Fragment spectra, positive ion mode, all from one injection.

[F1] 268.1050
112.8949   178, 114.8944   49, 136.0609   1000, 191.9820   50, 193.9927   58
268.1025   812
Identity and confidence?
Likely Adenosine, Nc1ncnc2c1ncn2C1OC(CO)C(O)C1O (C10H13N5O4, [M+H]+). Class: Purine nucleosides. Confidence 0.72. Retention time: 0.4 min.
Candidates for C10H13N5O4 [M+H]+, with the chance of each: Adenosine, Nc1ncnc2c1ncn2C1OC(CO)C(O)C1O (72%); not listed (28%)

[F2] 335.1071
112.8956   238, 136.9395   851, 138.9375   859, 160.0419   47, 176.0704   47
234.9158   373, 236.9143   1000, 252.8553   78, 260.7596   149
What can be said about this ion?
Main product ions: 176.0704 C10H10NO2+, 160.0419 C6H10NO2S+. Tentative composition C16H19N2O4S+. Much of the strong signal is not assigned to this ion. Retention time: 0.4 min.

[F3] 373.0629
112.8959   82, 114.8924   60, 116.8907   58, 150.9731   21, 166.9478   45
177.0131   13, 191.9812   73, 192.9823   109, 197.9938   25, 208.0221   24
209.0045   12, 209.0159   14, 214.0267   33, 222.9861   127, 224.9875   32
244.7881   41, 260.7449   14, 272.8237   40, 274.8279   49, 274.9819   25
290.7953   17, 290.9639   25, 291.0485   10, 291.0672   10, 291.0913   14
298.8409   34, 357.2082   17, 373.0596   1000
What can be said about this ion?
Reads as inorganic or metal-containing ion. Confidence 0.80. Retention time: 0.4 min.

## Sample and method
Organism or sample type: Homo sapiens
Material: HuH-7_Lok liver cell line cells
Strain: HuH-7_Lok
Medium: delipidated serum DMEM
Dose: 200 µM oleate for 24 h
Genotype: vector control
Treatment: BSA-oleate
Project: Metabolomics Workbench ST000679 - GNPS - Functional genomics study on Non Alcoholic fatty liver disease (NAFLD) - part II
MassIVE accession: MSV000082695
